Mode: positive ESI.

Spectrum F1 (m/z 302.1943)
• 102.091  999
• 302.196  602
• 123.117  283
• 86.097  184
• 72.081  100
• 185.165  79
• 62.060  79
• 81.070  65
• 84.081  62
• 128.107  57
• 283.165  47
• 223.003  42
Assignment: Best ion formula, uncertain: C15H28NO5+. RT = 0.7 min.
Candidates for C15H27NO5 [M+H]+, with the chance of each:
CC1(C)CC(OC(=O)CCC(=O)O)CC(C)(C)N1CCO, p=0.18
CCON1C(C)(C)CC(OC(=O)CCC(=O)O)CC1(C)C, p=0.05
not listed, p=0.77
Annotated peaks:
302.196 C15H28NO5+ (precursor)
128.107 C7H14NO+
123.117 C9H15+
102.091 C5H12NO+
86.097 C5H12N+
84.081 C5H10N+
81.070 C6H9+
72.081 C4H10N+
62.060 C2H8NO+

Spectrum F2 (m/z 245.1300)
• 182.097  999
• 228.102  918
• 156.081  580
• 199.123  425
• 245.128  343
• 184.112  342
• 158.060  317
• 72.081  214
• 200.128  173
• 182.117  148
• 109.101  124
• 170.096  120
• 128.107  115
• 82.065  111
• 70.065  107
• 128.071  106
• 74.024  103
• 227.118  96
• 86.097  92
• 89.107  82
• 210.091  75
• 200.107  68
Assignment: C14H17N2O2+; most likely C14H16N2O2 as [M+H]+. No structure assigned. RT = 0.9 min.
Candidates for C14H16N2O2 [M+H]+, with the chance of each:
6-(1H-indol-3-yl)piperidine-2-carboxylic acid, O=C(O)C1CCCC(c2c[nH]c3ccccc23)N1, p=0.44
6-(1H-indol-2-yl)piperidine-2-carboxylic acid, O=C(O)C1CCCC(c2cc3ccccc3[nH]2)N1, p=0.07
2-amino-2-[1-(1H-indol-3-ylmethyl)cyclopropyl]acetic acid, NC(C(=O)O)C1(Cc2c[nH]c3ccccc23)CC1, p=0.07
not listed, p=0.42
Annotated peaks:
245.128 C14H17N2O2+ (precursor)
228.102 C14H14NO2+
227.118 C14H15N2O+
210.091 C14H12NO+
200.107 C13H14NO+
199.123 C13H15N2+
184.112 C13H14N+
182.097 C13H12N+
170.096 C12H12N+
158.060 C10H8NO+
156.081 C11H10N+
128.071 C6H10NO2+
109.101 C8H13+
86.097 C5H12N+
82.065 C5H8N+
74.024 C2H4NO2+
72.081 C4H10N+
70.065 C4H8N+

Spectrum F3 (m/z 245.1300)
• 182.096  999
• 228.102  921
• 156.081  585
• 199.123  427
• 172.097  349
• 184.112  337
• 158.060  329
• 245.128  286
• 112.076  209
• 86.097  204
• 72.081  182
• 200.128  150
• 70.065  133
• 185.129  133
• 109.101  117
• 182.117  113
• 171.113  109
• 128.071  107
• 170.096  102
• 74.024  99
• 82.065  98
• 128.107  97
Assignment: C14H17N2O2+; most likely C14H16N2O2 as [M+H]+. No structure assigned. RT = 0.7 min.
Candidates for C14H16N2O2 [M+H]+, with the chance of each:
6-(1H-indol-3-yl)piperidine-2-carboxylic acid, O=C(O)C1CCCC(c2c[nH]c3ccccc23)N1, p=0.44
6-(1H-indol-2-yl)piperidine-2-carboxylic acid, O=C(O)C1CCCC(c2cc3ccccc3[nH]2)N1, p=0.07
2-amino-2-[1-(1H-indol-3-ylmethyl)cyclopropyl]acetic acid, NC(C(=O)O)C1(Cc2c[nH]c3ccccc23)CC1, p=0.07
not listed, p=0.42
Annotated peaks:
245.128 C14H17N2O2+ (precursor)
228.102 C14H14NO2+
199.123 C13H15N2+
184.112 C13H14N+
182.096 C13H12N+
170.096 C12H12N+
158.060 C10H8NO+
156.081 C11H10N+
128.071 C6H10NO2+
112.076 C6H10NO+
109.101 C8H13+
86.097 C5H12N+
82.065 C5H8N+
74.024 C2H4NO2+
72.081 C4H10N+
70.065 C4H8N+

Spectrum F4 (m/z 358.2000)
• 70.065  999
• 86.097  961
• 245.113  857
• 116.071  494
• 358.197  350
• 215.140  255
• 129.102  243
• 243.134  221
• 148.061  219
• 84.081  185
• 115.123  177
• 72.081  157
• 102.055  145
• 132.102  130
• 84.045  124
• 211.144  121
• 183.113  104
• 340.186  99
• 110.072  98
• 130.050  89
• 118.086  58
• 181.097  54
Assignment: By mass alone: 132.102 C6H14NO2+, 130.050 C5H8NO3+, 118.086 C5H12NO2+, 116.071 C5H10NO2+, 115.123 C6H15N2+, 102.055 C4H8NO2+, 86.097 C5H12N+, 84.081 C5H10N+, 84.045 C4H6NO+, 72.081 C4H10N+, 70.065 C4H8N+. Commonly read as 86.097 (leucine or isoleucine immonium), 84.081 (lysine or pipecolate immonium), 70.065 (proline immonium), though other structures fit. RT = 0.8 min

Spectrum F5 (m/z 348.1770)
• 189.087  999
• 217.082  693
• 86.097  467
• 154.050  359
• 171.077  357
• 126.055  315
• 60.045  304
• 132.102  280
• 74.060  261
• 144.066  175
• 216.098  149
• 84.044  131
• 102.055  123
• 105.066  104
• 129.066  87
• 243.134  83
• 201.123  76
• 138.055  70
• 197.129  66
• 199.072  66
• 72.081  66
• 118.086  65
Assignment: C14H26N3O7+; most likely C14H25N3O7 as [M+H]+. No structure assigned. A better scan would help confirm this. RT = 0.7 min.
Candidates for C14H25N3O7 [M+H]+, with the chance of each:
Asp-Thr-Leu, CC(C)CC(NC(=O)C(NC(=O)C(N)CC(=O)O)C(C)O)C(=O)O, p=0.08
Asp-Thr-Ile, CCC(C)C(NC(=O)C(NC(=O)C(N)CC(=O)O)C(C)O)C(=O)O, p=0.07
not listed, p=0.85
Annotated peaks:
243.134 C11H19N2O4+
217.082 C8H13N2O5+
216.098 C8H14N3O4+
201.123 C9H17N2O3+
199.072 C8H11N2O4+
197.129 C10H17N2O2+
189.087 C7H13N2O4+
171.077 C7H11N2O3+
154.050 C7H8NO3+
144.066 C6H10NO3+
138.055 C7H8NO2+
132.102 C6H14NO2+
129.066 C5H9N2O2+
126.055 C6H8NO2+
118.086 C5H12NO2+
105.066 C3H9N2O2+
102.055 C4H8NO2+
86.097 C5H12N+
84.044 C4H6NO+
74.060 C3H8NO+
72.081 C4H10N+
60.045 C2H6NO+

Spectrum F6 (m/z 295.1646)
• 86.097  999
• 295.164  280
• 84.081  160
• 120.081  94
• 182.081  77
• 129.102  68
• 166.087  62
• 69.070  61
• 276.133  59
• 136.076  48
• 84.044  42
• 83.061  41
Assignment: [M+H]+ of C15H22N2O4; a weak lead is H-Leu-Tyr-OH, CC(C)CC(N)C(=O)NC(Cc1ccc(O)cc1)C(=O)O or something close to it. Class: Carboxylic acids and derivatives. RT = 0.7 min.
Candidates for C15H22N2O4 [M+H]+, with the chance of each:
H-Leu-Tyr-OH, CC(C)CC(N)C(=O)NC(Cc1ccc(O)cc1)C(=O)O, p=0.54
Ile-Tyr, CCC(C)C(N)C(=O)NC(Cc1ccc(O)cc1)C(=O)O, p=0.11
not listed, p=0.35
Annotated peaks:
295.164 C15H23N2O4+ (precursor)
182.081 C9H12NO3+
166.087 C9H12NO2+
136.076 C8H10NO+
129.102 C6H13N2O+
120.081 C8H10N+
86.097 C5H12N+
84.081 C5H10N+
84.044 C4H6NO+
83.061 C4H7N2+
69.070 C5H9+

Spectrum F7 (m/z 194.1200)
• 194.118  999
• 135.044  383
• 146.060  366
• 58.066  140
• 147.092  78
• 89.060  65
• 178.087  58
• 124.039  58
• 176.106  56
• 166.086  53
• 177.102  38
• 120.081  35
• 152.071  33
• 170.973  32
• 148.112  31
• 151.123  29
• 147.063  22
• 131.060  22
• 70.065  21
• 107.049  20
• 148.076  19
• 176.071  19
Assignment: By mass alone: 89.060 C4H9O2+, 58.066 C3H8N+. Commonly read as 89.060 (polyethylene glycol unit), though other structures fit. RT = 0.8 min

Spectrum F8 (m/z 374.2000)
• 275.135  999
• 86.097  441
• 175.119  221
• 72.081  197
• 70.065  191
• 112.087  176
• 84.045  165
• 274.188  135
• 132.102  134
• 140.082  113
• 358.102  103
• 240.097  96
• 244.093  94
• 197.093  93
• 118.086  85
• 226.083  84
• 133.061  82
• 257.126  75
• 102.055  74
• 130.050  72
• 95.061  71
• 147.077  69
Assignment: By mass alone: 130.050 C5H8NO3+, 118.086 C5H12NO2+, 102.055 C4H8NO2+, 95.061 C5H7N2+, 86.097 C5H12N+, 84.045 C4H6NO+, 72.081 C4H10N+, 70.065 C4H8N+. Commonly read as 86.097 (leucine or isoleucine immonium), 84.045 (glutamate or glutamine fragment), 70.065 (proline immonium), though other structures fit. RT = 0.7 min

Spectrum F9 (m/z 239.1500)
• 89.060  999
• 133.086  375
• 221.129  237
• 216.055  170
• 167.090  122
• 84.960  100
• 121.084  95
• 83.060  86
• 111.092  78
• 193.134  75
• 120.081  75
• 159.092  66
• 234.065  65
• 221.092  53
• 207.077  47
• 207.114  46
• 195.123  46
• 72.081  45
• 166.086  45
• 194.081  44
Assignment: Likely pentaethylene glycol, OCCOCCOCCOCCOCCO (C10H22O6, [M+H]+). A better scan would help confirm this. RT = 0.9 min.
Candidates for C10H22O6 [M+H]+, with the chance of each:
pentaethylene glycol, OCCOCCOCCOCCOCCO, p=0.72
2-[2-[1-[2-(2-hydroxyethoxy)ethoxy]ethoxy]ethoxy]ethanol, CC(OCCOCCO)OCCOCCO, p=0.04
not listed, p=0.24
Annotated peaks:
195.123 C8H19O5+
167.090 C6H15O5+
133.086 C6H13O3+ from *CCOCCOCCO
89.060 C4H9O2+ from *CCOCCO

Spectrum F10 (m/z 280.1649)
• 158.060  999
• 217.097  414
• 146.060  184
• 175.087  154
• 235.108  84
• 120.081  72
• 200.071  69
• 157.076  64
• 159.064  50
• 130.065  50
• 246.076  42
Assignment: By mass alone: 120.081 C8H10N+. RT = 0.8 min

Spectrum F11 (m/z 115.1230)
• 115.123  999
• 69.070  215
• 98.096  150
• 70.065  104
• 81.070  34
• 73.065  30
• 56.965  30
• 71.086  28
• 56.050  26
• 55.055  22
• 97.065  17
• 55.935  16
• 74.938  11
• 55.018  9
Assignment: C6H15N2+; most likely C6H14N2 as [M+H]+. No structure assigned. RT = 0.8 min.
Annotated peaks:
115.123 C6H15N2+ (precursor)
98.096 C6H12N+
71.086 C5H11+
70.065 C4H8N+
69.070 C5H9+
56.050 C3H6N+
55.055 C4H7+

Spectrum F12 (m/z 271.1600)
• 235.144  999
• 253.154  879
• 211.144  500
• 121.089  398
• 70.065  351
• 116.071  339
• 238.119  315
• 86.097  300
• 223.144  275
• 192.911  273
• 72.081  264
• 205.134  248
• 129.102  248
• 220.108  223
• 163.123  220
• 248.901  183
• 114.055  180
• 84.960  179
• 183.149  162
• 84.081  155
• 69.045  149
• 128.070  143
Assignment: By mass alone: 163.123 C10H15N2+, 86.097 C5H12N+, 84.081 C5H10N+, 72.081 C4H10N+, 70.065 C4H8N+, 69.045 C3H5N2+. Commonly read as 86.097 (leucine or isoleucine immonium), 84.081 (lysine or pipecolate immonium), 70.065 (proline immonium), though other structures fit. RT = 0.9 min

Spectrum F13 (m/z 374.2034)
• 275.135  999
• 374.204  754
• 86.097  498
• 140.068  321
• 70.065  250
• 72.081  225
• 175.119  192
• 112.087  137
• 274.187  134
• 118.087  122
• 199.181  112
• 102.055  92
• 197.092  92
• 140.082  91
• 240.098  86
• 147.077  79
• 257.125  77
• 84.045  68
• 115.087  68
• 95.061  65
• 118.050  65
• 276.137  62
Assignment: By mass alone: 147.077 C5H11N2O3+, 140.082 C6H10N3O+, 118.087 C5H12NO2+, 118.050 C4H8NO3+, 115.087 C5H11N2O+, 102.055 C4H8NO2+, 95.061 C5H7N2+, 86.097 C5H12N+, 84.045 C4H6NO+, 72.081 C4H10N+, 70.065 C4H8N+. Commonly read as 86.097 (leucine or isoleucine immonium), 70.065 (proline immonium), though other structures fit. RT = 0.9 min

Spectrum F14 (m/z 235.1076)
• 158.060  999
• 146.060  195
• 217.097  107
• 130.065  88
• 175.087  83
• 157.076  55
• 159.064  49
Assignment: [M+H]+ of C12H14N2O3; best candidate, uncertain: Bacilsubteramide A, CC(=O)NCCC1(O)C(=O)Nc2ccccc21. Class: Indoles and derivatives. RT = 0.9 min.
Candidates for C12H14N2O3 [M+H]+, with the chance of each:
Bacilsubteramide A, CC(=O)NCCC1(O)C(=O)Nc2ccccc21, p=0.68
not listed, p=0.32
Annotated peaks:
217.097 C12H13N2O2+
175.087 C10H11N2O+
158.060 C10H8NO+
157.076 C10H9N2+
146.060 C9H8NO+
130.065 C9H8N+

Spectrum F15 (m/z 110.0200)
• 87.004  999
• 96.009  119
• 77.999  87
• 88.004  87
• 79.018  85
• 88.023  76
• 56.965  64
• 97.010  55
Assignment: Reads as magnesium adduct ion (MgC2H4N3O+). A better scan would help confirm this. RT = 0.8 min

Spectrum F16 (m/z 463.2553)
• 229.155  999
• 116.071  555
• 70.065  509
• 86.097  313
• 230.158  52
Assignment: Best ion formula, uncertain: C23H35N4O6+. RT = 0.8 min.
Annotated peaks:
229.155 C11H21N2O3+
116.071 C5H10NO2+
86.097 C5H12N+
70.065 C4H8N+

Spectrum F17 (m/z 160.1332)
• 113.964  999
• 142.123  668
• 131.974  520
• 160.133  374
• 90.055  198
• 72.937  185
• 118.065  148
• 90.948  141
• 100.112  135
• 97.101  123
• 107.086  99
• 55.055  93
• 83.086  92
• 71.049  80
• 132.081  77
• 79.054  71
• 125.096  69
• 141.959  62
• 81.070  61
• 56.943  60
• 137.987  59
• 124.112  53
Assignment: Ion formula C8H18NO2+; adduct and structure open. Much of the strong signal is not assigned to this ion. RT = 0.8 min

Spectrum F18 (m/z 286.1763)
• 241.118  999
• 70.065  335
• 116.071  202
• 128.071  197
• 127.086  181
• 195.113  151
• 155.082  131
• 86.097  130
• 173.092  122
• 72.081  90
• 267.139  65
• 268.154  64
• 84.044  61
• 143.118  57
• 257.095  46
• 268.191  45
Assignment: C13H24N3O4+; most likely C13H23N3O4 as [M+H]+. No structure assigned. RT = 0.8 min.
Candidates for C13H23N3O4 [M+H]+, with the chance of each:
CC(C)CC(N)C(=O)NCC(=O)N1CCCC1C(=O)O, p=0.21
Ile-Gly-Pro, CCC(C)C(N)C(=O)NCC(=O)N1CCCC1C(=O)O, p=0.05
CN(C)CC1CC(O)CN1C(=O)N1CCCC1C(=O)O, p=0.04
not listed, p=0.70
Annotated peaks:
241.118 C11H17N2O4+
195.113 C10H15N2O2+
173.092 C7H13N2O3+
155.082 C7H11N2O2+
143.118 C7H15N2O+
128.071 C6H10NO2+
127.086 C6H11N2O+
116.071 C5H10NO2+
86.097 C5H12N+
84.044 C4H6NO+
72.081 C4H10N+
70.065 C4H8N+

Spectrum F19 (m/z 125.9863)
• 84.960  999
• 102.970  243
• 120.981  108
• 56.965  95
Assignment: Reads as calcium adduct ion (CaC3H4NO2+). RT = 0.8 min

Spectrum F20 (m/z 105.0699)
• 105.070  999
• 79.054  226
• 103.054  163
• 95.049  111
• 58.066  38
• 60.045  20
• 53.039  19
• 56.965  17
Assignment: Ion formula C8H9+; adduct and structure open. RT = 0.8 min

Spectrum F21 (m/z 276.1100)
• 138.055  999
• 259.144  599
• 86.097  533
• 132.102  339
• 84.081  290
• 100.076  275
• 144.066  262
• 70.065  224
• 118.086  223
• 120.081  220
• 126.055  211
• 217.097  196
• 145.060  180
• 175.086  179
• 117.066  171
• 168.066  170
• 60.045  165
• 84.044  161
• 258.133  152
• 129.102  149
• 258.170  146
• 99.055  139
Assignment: Best ion formula, uncertain: C12H14N5O3+. A better scan would help confirm this. RT = 0.6 min.
Annotated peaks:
175.086 C10H11N2O+
168.066 C8H10NO3+
145.060 C5H9N2O3+
144.066 C6H10NO3+
138.055 C7H8NO2+
126.055 C6H8NO2+
120.081 C8H10N+
117.066 C4H9N2O2+
100.076 C5H10NO+
99.055 C4H7N2O+
84.081 C5H10N+
84.044 C4H6NO+
70.065 C4H8N+
60.045 C2H6NO+

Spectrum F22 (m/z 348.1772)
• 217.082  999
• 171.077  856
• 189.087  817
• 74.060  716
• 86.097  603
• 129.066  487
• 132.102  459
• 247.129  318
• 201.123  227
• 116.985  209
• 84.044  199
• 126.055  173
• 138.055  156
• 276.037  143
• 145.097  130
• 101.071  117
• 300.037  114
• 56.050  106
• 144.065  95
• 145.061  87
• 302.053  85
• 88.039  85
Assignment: [M+H]+ of C14H25N3O7; a weak lead is Thr-Asp-Ile, CCC(C)C(NC(=O)C(CC(=O)O)NC(=O)C(N)C(C)O)C(=O)O or something close to it. Class: Polypeptides. RT = 1.0 min.
Candidates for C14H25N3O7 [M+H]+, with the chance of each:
Thr-Asp-Ile, CCC(C)C(NC(=O)C(CC(=O)O)NC(=O)C(N)C(C)O)C(=O)O, p=0.29
Thr-Asp-Leu, CC(C)CC(NC(=O)C(CC(=O)O)NC(=O)C(N)C(C)O)C(=O)O, p=0.10
not listed, p=0.61
Annotated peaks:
247.129 C10H19N2O5+
217.082 C8H13N2O5+
201.123 C9H17N2O3+
189.087 C7H13N2O4+
171.077 C7H11N2O3+
145.097 C6H13N2O2+
145.061 C5H9N2O3+
144.065 C6H10NO3+
138.055 C7H8NO2+
132.102 C6H14NO2+
129.066 C5H9N2O2+
126.055 C6H8NO2+
101.071 C4H9N2O+
88.039 C3H6NO2+
86.097 C5H12N+
84.044 C4H6NO+
74.060 C3H8NO+
56.050 C3H6N+

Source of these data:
Source given for the study: environmental samples
Instrument: Q Exactive
Preparation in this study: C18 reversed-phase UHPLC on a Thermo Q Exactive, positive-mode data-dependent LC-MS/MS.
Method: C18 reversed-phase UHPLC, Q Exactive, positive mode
Dataset: EMP 500 Metabolomics
